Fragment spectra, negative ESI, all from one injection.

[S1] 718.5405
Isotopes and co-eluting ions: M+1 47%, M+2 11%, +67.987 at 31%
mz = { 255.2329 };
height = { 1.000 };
ann = ["C16H31O2-"]
Interpretation: Likely the lipid PE 34:0 (C39H78NO8P, [M-H]-). Retention time: 10.4 min.

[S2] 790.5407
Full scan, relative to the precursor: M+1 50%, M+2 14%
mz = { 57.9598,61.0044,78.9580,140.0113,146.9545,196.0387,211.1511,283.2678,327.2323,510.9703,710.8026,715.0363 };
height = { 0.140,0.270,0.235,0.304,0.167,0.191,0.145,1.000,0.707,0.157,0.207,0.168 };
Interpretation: The ion is C45H77NO8P-. Much of the strong signal is not assigned to this ion. Retention time: 10.4 min.

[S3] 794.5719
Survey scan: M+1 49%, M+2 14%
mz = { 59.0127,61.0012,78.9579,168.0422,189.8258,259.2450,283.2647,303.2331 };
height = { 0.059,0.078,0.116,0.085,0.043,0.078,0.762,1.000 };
ann = ["","","","","","C19H31-","C18H35O2-","C20H31O2-"]
Interpretation: Ion C45H81NO8P-, likely [M-H]- of C45H82NO8P; structure open. Retention time: 10.4 min.
Ranked candidates for C45H82NO8P [M-H]-: PE-NMe2(18:0/20:4(5Z,8Z,11Z,14Z)), CCCCCC=CCC=CCC=CCC=CCCCC(=O)OC(COC(=O)CCCCCCCCCCCCCCCCC)COP(=O)(O)OCCN(C)C (0.30) | PE-NMe2(20:4(8Z,11Z,14Z,17Z)/18:0), CCC=CCC=CCC=CCC=CCCCCCCC(=O)OCC(COP(=O)(O)OCCN(C)C)OC(=O)CCCCCCCCCCCCCCCCC (0.10) | other (0.60)

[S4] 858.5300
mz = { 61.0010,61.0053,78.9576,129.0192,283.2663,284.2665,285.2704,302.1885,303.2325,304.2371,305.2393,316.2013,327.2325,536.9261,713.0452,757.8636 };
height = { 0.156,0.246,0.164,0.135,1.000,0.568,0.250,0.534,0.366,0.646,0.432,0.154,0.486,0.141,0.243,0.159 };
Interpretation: Likely the lipid PE 42:9 (C47H76NO8P, [M+HCOO]-). The spectrum may be mixed. Retention time: 10.4 min.

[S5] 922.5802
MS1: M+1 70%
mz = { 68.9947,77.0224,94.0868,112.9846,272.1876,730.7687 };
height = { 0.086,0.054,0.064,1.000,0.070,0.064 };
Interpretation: The ion is C48H86NNaO12P-. This ion alone may not settle the call. Retention time: 10.5 min.

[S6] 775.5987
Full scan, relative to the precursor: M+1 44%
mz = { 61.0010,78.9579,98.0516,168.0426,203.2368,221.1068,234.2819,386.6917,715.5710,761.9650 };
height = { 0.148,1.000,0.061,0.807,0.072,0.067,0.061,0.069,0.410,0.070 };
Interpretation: Tentative composition C42H84N2O8P-. This ion alone may not settle the call. Retention time: 10.5 min.

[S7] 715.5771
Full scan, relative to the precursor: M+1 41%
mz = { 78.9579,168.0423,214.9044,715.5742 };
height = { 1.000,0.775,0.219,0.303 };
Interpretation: The ion is C40H80N2O6P-. This scan alone may not settle the call. Retention time: 10.5 min.

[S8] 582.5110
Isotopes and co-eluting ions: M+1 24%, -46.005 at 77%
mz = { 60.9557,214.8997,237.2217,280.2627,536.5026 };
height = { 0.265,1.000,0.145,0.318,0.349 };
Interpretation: The ion is C35H68NO5-. Much of the strong signal is not assigned to this ion. Retention time: 10.5 min.

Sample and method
Organism: Mus musculus
Mass spectrometer: Thermo Q Exactive HF-X Orbitrap
Preparation in this study: Flash-frozen liver crushed, extracted with water/methanol/MTBE with EquiSplash internal standard, reconstituted in IPA; RP C18 BEH LC, positive/negative switching, top 5 DDA on Q Exactive.
Material: liver
Method: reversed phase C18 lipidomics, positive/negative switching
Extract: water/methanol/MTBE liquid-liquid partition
Genotype: wild type
Strain: C57BL/6J
Dataset: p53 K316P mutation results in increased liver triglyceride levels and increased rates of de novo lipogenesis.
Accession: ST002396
